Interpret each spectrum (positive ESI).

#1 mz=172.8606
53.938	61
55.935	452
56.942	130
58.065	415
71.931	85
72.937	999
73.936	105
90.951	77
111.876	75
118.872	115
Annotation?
Reads as inorganic or metal-containing ion. (p = 0.80). Elutes at 248 s.

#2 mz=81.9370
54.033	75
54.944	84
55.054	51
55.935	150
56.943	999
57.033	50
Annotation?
Reads as inorganic or metal-containing ion. (p = 0.80). Elutes at 257 s.

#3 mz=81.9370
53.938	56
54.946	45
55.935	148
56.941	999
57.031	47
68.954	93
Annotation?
Reads as inorganic or metal-containing ion. (p = 0.80). Elutes at 265 s.

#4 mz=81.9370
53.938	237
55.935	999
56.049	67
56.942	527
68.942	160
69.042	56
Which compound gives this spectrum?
Reads as inorganic or metal-containing ion. (p = 0.80). Elutes at 261 s.

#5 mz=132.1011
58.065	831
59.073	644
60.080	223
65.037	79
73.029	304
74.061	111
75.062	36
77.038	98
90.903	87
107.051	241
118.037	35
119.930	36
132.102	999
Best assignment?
Tentatively Beta-alanine betaine, C[N+](C)(C)CCC(=O)[O-] or a related isomer (C6H13NO2, [M+H]+). (p = 0.52). Elutes at 254 s.
Chance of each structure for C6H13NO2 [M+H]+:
- Beta-alanine betaine, C[N+](C)(C)CCC(=O)[O-], p=45%
- other, p=55%
Annotated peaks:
- 132.102 C6H14NO2+ (precursor)
- 74.061 C3H8NO+
- 73.029 C3H5O2+
- 65.037 C5H5+
- 60.080 C3H10N+
- 58.065 C3H8N+

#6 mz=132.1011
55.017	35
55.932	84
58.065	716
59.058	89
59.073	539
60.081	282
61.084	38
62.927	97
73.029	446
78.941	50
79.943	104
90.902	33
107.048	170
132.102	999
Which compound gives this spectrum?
Tentatively Beta-alanine betaine, C[N+](C)(C)CCC(=O)[O-] or a related isomer (C6H13NO2, [M+H]+). (p = 0.52). Elutes at 252 s.
Chance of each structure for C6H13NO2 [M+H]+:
- Beta-alanine betaine, C[N+](C)(C)CCC(=O)[O-], p=44%
- other, p=56%
Annotated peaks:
- 132.102 C6H14NO2+ (precursor)
- 73.029 C3H5O2+
- 60.081 C3H10N+
- 58.065 C3H8N+
- 55.017 C3H3O+

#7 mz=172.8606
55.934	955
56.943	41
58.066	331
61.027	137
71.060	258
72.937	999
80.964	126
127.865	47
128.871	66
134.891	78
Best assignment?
Reads as inorganic or metal-containing ion. (p = 0.80). Elutes at 250 s.

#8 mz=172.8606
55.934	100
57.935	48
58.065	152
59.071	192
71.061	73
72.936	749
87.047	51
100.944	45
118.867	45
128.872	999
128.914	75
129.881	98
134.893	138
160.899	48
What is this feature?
Reads as inorganic or metal-containing ion. (p = 0.80). Elutes at 248 s.

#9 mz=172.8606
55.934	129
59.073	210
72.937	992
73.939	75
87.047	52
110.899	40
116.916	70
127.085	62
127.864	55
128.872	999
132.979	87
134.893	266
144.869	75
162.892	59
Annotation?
Reads as inorganic or metal-containing ion. (p = 0.80). Elutes at 250 s.

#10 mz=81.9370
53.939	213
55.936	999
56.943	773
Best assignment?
Reads as inorganic or metal-containing ion. (p = 0.80). Elutes at 259 s.

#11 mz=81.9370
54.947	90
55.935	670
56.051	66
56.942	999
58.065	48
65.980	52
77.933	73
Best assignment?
Reads as inorganic or metal-containing ion. (p = 0.80). Elutes at 263 s.

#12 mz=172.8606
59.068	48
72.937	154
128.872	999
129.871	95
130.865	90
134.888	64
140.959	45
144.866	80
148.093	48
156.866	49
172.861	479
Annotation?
Reads as inorganic or metal-containing ion. (p = 0.80). Elutes at 250 s.

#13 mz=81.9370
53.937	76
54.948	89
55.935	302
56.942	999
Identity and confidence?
Reads as inorganic or metal-containing ion. (p = 0.80). Elutes at 261 s.

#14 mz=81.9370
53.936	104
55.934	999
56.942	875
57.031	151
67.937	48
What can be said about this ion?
Reads as inorganic or metal-containing ion. A better scan would help confirm this. (p = 0.78). Elutes at 255 s.

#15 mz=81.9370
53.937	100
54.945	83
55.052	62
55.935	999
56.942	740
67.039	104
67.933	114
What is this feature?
Reads as inorganic or metal-containing ion. (p = 0.80). Elutes at 252 s.

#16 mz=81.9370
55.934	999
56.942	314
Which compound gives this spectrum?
Reads as inorganic or metal-containing ion. (p = 0.80). Elutes at 255 s.

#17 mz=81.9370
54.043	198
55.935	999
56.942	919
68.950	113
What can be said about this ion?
Reads as inorganic or metal-containing ion. (p = 0.80). Elutes at 263 s.

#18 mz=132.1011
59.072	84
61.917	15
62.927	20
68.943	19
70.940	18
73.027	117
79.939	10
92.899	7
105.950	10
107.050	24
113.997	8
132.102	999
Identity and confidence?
Composition C6H14NO2+; not identified further. A better scan would help confirm this. (p = 0.98). Elutes at 252 s.
Chance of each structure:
- (2-hydroxy-3-oxopropyl)-trimethylazanium, C[N+](C)(C)CC(O)C=O as [M]+, p=17%
- Beta-alanine betaine, C[N+](C)(C)CCC(=O)[O-] as [M+H]+, p=12%
- other, p=71%
Annotated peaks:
- 132.102 C6H14NO2+ (precursor)
- 73.027 C3H5O2+

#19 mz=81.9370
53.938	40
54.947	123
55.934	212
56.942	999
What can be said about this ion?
Reads as inorganic or metal-containing ion. (p = 0.80). Elutes at 252 s.

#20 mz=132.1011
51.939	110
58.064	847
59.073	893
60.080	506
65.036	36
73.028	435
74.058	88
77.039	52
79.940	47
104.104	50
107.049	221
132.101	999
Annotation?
Tentatively Beta-alanine betaine, C[N+](C)(C)CCC(=O)[O-] or a related isomer (C6H13NO2, [M+H]+). (p = 0.52). Elutes at 265 s.
Chance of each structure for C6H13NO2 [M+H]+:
- Beta-alanine betaine, C[N+](C)(C)CCC(=O)[O-], p=45%
- other, p=55%
Annotated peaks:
- 132.101 C6H14NO2+ (precursor)
- 73.028 C3H5O2+
- 60.080 C3H10N+
- 58.064 C3H8N+

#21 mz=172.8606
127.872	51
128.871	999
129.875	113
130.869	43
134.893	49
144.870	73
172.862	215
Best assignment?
Reads as inorganic or metal-containing ion. (p = 0.80). Elutes at 248 s.

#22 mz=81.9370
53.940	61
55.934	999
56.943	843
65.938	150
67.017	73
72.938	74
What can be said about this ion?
Reads as inorganic or metal-containing ion. (p = 0.80). Elutes at 265 s.

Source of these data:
Organism or sample type: Antarctic bacteria
Acquired on: Agilent QTOF
Study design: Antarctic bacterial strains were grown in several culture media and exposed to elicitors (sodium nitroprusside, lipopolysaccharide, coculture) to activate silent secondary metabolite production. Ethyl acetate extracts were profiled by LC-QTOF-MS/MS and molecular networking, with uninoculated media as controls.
Run details: treatment: untreated control; medium: CGA
Project: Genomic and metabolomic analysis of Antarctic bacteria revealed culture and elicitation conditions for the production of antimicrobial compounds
